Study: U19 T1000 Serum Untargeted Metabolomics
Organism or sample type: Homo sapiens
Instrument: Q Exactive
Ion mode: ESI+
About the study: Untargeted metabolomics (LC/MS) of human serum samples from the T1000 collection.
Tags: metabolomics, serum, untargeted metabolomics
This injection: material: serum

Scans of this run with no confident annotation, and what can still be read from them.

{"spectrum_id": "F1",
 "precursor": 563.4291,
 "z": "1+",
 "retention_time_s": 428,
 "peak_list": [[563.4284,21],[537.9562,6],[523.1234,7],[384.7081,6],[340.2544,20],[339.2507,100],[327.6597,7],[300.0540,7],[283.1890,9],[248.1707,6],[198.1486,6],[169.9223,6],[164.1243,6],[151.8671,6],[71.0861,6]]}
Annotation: Likely formula C32H60O6 ([M+Na]+, ion C32H60NaO6+). This ion alone may not settle the call.
Fragment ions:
- m/z 71.0861 C5H11+
- m/z 283.1890 C14H28NaO4+
- m/z 339.2507 C18H36NaO4+
- m/z 563.4284 precursor

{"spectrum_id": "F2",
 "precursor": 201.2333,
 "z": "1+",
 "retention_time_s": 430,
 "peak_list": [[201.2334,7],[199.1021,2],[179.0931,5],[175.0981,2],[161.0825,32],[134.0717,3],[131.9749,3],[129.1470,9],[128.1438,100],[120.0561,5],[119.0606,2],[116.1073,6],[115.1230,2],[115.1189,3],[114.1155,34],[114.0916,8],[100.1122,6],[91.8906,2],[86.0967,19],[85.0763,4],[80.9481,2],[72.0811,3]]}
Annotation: Likely formula C12H28N2 ([M+H]+, ion C12H29N2+). Likely class: Organonitrogen compounds.
Fragment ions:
- m/z 86.0967 C5H12N+
- m/z 100.1122 C6H14N+
- m/z 128.1438 C8H18N+ loss of C4H11N
- m/z 201.2334 precursor
Ranked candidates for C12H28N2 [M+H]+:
- 0.21 N,N,N',N'-tetraethylbutane-1,4-diamine, CCN(CC)CCCCN(CC)CC
- 0.79 other

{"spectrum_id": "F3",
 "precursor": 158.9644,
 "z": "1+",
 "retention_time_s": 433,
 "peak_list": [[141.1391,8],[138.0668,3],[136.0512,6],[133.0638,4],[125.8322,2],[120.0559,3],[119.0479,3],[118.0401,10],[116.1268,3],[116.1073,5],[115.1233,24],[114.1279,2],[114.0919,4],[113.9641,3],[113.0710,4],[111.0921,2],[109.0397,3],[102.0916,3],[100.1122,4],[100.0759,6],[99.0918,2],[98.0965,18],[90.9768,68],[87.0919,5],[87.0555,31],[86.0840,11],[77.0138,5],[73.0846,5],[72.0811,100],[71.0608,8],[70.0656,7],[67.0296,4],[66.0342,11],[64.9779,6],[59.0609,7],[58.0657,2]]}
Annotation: No confident match or formula.

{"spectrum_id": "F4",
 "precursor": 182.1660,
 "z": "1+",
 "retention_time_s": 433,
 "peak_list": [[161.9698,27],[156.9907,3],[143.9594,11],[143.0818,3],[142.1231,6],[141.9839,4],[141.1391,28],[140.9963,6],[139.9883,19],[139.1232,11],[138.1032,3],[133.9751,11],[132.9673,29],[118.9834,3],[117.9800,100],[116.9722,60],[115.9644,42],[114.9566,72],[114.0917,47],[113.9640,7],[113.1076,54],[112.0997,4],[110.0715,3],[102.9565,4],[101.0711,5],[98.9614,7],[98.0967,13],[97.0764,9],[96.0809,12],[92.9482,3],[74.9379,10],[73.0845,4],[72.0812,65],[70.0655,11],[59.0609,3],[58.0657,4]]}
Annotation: Fragments with one fitting formula: 141.1391 C8H17N2+, 139.1232 C8H15N2+, 113.1076 C6H13N2+, 98.0967 C6H12N+, 97.0764 C5H9N2+, 96.0809 C6H10N+, 72.0812 C4H10N+, 70.0655 C4H8N+.

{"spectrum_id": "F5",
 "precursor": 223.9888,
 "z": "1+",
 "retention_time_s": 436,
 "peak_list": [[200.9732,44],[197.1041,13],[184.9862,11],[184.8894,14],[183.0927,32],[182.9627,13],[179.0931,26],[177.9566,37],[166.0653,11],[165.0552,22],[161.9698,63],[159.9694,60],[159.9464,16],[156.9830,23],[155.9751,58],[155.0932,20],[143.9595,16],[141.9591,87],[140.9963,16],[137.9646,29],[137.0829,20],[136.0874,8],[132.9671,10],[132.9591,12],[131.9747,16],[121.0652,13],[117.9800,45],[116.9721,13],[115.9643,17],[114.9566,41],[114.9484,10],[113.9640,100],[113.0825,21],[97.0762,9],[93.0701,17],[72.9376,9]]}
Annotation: Reads as inorganic or metal-containing ion.

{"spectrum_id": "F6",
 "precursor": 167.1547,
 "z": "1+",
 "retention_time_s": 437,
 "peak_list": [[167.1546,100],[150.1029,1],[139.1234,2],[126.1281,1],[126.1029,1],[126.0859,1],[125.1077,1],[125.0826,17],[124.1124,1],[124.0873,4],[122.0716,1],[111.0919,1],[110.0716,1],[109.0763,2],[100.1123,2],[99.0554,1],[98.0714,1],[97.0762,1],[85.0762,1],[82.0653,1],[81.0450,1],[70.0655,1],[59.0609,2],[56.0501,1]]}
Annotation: Tentative composition C10H19N2+. Possibly formed in the source.

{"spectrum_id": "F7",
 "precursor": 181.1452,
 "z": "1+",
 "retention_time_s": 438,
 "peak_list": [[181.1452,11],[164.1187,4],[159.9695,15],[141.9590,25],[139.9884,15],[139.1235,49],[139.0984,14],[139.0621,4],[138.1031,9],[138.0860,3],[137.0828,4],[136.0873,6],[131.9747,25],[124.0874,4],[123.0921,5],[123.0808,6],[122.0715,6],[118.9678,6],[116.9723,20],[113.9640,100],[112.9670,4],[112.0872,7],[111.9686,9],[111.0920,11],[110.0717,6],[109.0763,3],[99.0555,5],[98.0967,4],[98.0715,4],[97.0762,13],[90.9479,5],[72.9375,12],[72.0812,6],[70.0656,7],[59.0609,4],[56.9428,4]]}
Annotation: Tentative composition C9H17N4+. This spectrum alone may not be enough to confirm it. Much of the strong signal is not assigned to this ion.

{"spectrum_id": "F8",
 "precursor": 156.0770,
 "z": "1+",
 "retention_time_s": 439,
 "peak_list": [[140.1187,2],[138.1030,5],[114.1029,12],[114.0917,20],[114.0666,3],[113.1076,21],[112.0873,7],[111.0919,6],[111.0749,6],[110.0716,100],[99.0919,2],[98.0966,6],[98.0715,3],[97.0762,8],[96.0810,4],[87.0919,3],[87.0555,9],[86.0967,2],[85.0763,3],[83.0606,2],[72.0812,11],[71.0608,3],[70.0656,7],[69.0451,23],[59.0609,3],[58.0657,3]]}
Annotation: Tentatively histidine, NC(Cc1c[nH]cn1)C(=O)O (C6H9N3O2, [M+H]+).
Fragment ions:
- m/z 69.0451 C3H5N2+ loss of C3H5NO2
- m/z 70.0656 C4H8N+ loss of C2H2N2O2
- m/z 72.0812 C4H10N+ loss of C2N2O2
- m/z 87.0555 C3H7N2O+ loss of C3H3NO
- m/z 97.0762 C5H9N2+ loss of CHNO2
- m/z 110.0716 C5H8N3+ loss of CH2O2
- m/z 112.0873 C5H10N3+ loss of CO2
Ranked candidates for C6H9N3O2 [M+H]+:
- 0.63 histidine, NC(Cc1c[nH]cn1)C(=O)O
- 0.37 other

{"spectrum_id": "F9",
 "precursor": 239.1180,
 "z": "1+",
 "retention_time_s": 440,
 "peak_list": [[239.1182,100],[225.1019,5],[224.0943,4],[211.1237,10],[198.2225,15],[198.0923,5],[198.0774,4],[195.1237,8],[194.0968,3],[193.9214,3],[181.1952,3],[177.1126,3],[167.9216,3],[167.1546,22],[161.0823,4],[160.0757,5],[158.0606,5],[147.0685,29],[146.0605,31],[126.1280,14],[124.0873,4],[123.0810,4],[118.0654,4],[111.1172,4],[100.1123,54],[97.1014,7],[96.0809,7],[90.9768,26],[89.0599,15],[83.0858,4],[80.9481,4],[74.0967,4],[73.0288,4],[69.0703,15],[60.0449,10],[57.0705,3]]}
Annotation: Tentative composition C15H15N2O+. A better scan would help confirm this.

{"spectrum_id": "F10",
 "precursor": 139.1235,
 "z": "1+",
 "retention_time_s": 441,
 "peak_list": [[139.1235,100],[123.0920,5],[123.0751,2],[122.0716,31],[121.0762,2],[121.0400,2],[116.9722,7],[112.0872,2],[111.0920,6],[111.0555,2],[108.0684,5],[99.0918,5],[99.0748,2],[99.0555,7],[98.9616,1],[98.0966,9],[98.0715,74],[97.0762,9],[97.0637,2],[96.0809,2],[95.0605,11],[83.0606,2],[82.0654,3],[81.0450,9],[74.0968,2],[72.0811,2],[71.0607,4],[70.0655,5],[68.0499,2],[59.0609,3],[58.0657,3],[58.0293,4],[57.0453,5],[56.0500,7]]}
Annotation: Tentative composition C8H15N2+. This spectrum alone may not be enough to confirm it.

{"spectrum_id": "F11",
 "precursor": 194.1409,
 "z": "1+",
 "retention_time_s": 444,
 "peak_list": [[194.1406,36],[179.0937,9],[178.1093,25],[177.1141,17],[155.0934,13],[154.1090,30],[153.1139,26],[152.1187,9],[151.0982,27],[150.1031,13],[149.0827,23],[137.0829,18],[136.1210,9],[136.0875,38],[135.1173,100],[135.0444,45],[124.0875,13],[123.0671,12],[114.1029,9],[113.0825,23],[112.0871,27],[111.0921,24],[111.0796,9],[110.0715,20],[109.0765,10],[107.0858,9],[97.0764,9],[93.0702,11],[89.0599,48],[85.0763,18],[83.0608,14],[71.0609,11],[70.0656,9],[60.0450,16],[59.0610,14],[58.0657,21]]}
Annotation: Tentative composition C9H16N5+. This ion alone may not settle the call.
Fragment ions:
- m/z 58.0657 C3H8N+
- m/z 59.0610 C2H7N2+
- m/z 70.0656 C4H8N+
- m/z 71.0609 C3H7N2+
- m/z 83.0608 C4H7N2+
- m/z 85.0763 C4H9N2+
- m/z 97.0764 C5H9N2+ loss of C4H7N3
- m/z 109.0765 C6H9N2+ loss of C3H7N3
- m/z 110.0715 C5H8N3+ loss of C4H8N2
- m/z 111.0921 C6H11N2+ loss of C3H5N3
- m/z 112.0871 C5H10N3+ loss of C4H6N2
- m/z 113.0825 C4H9N4+ loss of C5H7N
- m/z 114.1029 C5H12N3+ loss of C4H4N2
- m/z 123.0671 C5H7N4+ loss of C4H9N
- m/z 124.0875 C6H10N3+ loss of C3H6N2
- m/z 136.0875 C7H10N3+ loss of C2H6N2
- m/z 137.0829 C6H9N4+ loss of C3H7N
- m/z 149.0827 C7H9N4+ loss of C2H7N
- m/z 150.1031 C8H12N3+ loss of CH4N2
- m/z 151.0982 C7H11N4+ loss of C2H5N
- m/z 152.1187 C8H14N3+ loss of CH2N2
- m/z 153.1139 C7H13N4+ loss of C2H3N
- m/z 154.1090 C6H12N5+ loss of C3H4
- m/z 178.1093 C8H12N5+ loss of CH4
- m/z 194.1406 precursor

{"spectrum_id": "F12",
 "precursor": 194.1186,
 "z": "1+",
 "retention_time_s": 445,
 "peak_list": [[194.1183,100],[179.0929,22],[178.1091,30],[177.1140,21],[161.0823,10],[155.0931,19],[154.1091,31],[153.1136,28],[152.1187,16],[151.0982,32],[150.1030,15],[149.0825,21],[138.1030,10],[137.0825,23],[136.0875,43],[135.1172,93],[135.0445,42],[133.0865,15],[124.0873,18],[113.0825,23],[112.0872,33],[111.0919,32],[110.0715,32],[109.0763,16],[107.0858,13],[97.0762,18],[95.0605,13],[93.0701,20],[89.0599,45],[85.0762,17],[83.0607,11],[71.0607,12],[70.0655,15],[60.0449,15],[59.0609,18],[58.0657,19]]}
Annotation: Tentative composition C11H16NO2+. This spectrum alone may not be enough to confirm it.

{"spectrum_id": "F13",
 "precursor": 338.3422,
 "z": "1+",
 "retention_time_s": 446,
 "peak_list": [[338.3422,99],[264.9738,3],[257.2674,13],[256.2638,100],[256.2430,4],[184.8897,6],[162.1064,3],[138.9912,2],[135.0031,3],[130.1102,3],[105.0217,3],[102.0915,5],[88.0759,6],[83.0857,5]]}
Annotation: Likely N-cyclohexylhexadecanamide, CCCCCCCCCCCCCCCC(=O)NC1CCCCC1 or a close isomer (C22H43NO, [M+H]+). Likely class: Fatty Acyls.
Fragment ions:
- m/z 83.0857 C6H11+
- m/z 88.0759 C4H10NO+
- m/z 102.0915 C5H12NO+
- m/z 256.2638 C16H34NO+ loss of C6H10
- m/z 338.3422 precursor
Ranked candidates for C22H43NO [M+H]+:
- 0.74 N-cyclohexylhexadecanamide, CCCCCCCCCCCCCCCC(=O)NC1CCCCC1
- 0.26 other

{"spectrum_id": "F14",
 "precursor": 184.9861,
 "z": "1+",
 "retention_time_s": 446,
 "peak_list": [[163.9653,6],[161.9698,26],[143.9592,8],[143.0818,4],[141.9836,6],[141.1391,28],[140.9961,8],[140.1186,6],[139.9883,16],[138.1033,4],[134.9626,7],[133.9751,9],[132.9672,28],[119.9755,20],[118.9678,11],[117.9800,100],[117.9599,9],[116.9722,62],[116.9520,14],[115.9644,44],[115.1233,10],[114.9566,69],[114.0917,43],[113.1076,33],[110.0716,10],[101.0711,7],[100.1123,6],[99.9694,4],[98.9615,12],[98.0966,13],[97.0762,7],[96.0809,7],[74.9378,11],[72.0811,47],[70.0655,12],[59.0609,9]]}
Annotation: Reads as inorganic or metal-containing ion. A better scan would help confirm this.

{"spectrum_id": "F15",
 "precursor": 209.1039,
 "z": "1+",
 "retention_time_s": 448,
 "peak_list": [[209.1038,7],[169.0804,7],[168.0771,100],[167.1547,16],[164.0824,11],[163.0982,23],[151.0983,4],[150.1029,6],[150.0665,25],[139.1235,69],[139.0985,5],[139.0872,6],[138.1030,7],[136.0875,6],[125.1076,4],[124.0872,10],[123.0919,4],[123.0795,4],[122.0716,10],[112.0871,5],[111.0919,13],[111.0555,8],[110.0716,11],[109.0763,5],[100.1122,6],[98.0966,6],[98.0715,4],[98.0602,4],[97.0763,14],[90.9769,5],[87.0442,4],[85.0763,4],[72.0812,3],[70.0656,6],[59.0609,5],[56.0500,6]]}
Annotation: Tentative composition C9H13N4O2+.
Fragment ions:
- m/z 56.0500 C3H6N+
- m/z 59.0609 C2H7N2+
- m/z 70.0656 C4H8N+
- m/z 85.0763 C4H9N2+
- m/z 97.0763 C5H9N2+
- m/z 98.0966 C6H12N+
- m/z 109.0763 C6H9N2+
- m/z 110.0716 C5H8N3+ loss of C4H5NO2
- m/z 111.0555 C5H7N2O+ loss of C4H6N2O
- m/z 111.0919 C6H11N2+ loss of C3H2N2O2
- m/z 112.0871 C5H10N3+ loss of C4H3NO2
- m/z 122.0716 C6H8N3+ loss of C3H5NO2
- m/z 124.0872 C6H10N3+ loss of C3H3NO2
- m/z 125.1076 C7H13N2+ loss of C2N2O2
- m/z 136.0875 C7H10N3+ loss of C2H3NO2
- m/z 138.1030 C7H12N3+ loss of C2HNO2
- m/z 139.0872 C7H11N2O+ loss of C2H2N2O
- m/z 139.0985 C6H11N4+ loss of C3H2O2
- m/z 150.0665 C7H8N3O+ loss of C2H5NO
- m/z 150.1029 C8H12N3+ loss of CHNO2
- m/z 163.0982 C8H11N4+ loss of CH2O2
- m/z 164.0824 C8H10N3O+ loss of CH3NO
- m/z 168.0771 C7H10N3O2+ loss of C2H3N
- m/z 209.1038 precursor

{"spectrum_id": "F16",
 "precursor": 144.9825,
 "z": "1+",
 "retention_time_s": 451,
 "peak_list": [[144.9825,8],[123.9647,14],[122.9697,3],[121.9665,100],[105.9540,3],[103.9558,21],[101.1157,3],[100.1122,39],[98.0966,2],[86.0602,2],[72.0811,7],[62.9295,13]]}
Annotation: Reads as inorganic or metal-containing ion.
